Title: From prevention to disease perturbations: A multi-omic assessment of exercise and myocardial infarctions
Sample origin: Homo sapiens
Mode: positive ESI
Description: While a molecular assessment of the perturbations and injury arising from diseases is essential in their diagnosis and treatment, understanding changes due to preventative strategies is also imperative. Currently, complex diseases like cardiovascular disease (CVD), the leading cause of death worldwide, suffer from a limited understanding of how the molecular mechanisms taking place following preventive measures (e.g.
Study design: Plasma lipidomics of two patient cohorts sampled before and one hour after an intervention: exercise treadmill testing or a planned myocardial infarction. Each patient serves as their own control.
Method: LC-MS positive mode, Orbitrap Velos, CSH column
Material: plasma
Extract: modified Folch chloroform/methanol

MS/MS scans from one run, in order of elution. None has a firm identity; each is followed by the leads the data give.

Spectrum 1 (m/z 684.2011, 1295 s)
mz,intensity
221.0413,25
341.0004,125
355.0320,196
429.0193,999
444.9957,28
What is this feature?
Reads as siloxane background ion. A better scan would help confirm this. Estimated probability 0.93.

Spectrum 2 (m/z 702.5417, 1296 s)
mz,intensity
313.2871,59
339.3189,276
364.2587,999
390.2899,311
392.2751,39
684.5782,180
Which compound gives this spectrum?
Ion formula C39H77NO7P+; adduct and structure open. A better scan would help confirm this.

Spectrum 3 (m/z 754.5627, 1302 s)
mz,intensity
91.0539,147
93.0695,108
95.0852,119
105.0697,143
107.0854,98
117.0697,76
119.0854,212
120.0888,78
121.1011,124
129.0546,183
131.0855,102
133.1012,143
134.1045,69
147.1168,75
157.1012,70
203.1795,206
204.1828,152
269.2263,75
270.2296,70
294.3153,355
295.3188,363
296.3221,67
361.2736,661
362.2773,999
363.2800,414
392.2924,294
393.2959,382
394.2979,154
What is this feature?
By mass alone: 157.1012 C12H13+, 147.1168 C11H15+, 133.1012 C10H13+, 131.0855 C10H11+, 129.0546 C6H9O3+, 121.1011 C9H13+, 119.0854 C9H11+, 117.0697 C9H9+, 107.0854 C8H11+, 105.0697 C8H9+, 95.0852 C7H11+, 93.0695 C7H9+, 91.0539 C7H7+. Formula: undetermined. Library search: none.

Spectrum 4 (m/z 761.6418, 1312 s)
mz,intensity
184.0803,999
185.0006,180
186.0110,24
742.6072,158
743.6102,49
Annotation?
Ion formula probably C43H88N2O6P+. The selected precursor is its M+2 isotope peak.

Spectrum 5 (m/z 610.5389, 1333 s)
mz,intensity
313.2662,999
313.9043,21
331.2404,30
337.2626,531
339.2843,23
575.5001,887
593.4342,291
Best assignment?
Ion formula C37H72NO5+; adduct and structure open.

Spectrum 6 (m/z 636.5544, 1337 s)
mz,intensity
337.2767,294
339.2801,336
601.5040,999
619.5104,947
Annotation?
Ion formula C39H74NO5+; adduct and structure open. A better scan would help confirm this.

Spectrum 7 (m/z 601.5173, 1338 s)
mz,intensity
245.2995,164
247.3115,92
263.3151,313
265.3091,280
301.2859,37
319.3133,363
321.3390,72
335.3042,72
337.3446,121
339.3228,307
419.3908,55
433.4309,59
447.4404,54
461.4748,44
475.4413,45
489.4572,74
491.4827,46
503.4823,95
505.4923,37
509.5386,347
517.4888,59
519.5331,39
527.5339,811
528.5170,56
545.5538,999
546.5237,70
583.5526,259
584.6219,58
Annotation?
Ion formula probably C39H69O4+. A better scan would help confirm this. Some main peaks are unassigned, so the spectrum may be mixed.

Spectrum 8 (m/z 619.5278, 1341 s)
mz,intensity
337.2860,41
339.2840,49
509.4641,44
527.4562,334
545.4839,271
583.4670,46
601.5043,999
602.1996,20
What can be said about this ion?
Ion formula probably C39H71O5+. Another ion of the same compound would help confirm this. Some main peaks are unassigned, so the spectrum may be mixed.

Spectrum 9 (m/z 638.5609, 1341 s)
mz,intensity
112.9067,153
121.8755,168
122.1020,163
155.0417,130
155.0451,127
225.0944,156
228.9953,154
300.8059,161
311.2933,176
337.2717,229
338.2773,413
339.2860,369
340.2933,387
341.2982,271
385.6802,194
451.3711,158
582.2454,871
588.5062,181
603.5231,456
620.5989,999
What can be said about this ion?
Reads as inorganic or metal-containing ion. A better scan would help confirm this. Estimated probability 0.78.

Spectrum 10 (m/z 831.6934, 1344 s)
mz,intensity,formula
124.9997,39,
184.0733,999,C5H15NO4P+
185.0769,51,
What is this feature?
C47H96N2O7P+; most likely C47H95N2O7P as [M+H]+. No structure assigned. Estimated probability 0.85.

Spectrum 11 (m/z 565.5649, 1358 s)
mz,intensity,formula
281.2956,276,C18H37N2+
282.2794,999,C18H36NO+
283.2825,148,
299.3060,472,C18H39N2O+
300.3094,69,
309.3268,270,C20H41N2+
310.3103,979,C20H40NO+
311.3140,165,
327.3370,476,C20H43N2O+
328.3405,82,
565.5677,40,C36H73N2O2+ precursor
What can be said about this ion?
Likely N-[2-(hexadecanoylamino)ethyl]octadecanamide, CCCCCCCCCCCCCCCCCC(=O)NCCNC(=O)CCCCCCCCCCCCCCC or a close isomer (C36H72N2O2, [M+H]+). Class: Fatty Acyls. Estimated probability 0.73.
Possible structures for C36H72N2O2 [M+H]+ (probability): 0.73 N-[2-(hexadecanoylamino)ethyl]octadecanamide, CCCCCCCCCCCCCCCCCC(=O)NCCNC(=O)CCCCCCCCCCCCCCC; 0.27 other

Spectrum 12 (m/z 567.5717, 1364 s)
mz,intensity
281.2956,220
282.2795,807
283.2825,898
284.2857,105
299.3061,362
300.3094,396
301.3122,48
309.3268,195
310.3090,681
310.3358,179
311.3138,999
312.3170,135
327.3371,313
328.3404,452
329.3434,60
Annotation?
Ion formula C36H73N2O2+; adduct and structure open. The selected precursor is its M+2 isotope peak.

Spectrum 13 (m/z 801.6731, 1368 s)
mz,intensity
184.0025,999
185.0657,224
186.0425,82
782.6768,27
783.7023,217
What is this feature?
Ion formula probably C46H92N2O6P+. The selected precursor is its M+2 isotope peak.

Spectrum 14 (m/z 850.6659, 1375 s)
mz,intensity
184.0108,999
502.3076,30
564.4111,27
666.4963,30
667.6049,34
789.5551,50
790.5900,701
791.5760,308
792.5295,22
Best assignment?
Ion formula probably C50H93NO7P+. A better scan would help confirm this.

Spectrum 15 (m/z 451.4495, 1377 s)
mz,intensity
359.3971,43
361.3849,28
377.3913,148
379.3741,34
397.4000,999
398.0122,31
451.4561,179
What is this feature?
Ion formula probably C30H59O2+. Another ion of the same compound would help confirm this. Some main peaks are unassigned, so the spectrum may be mixed.
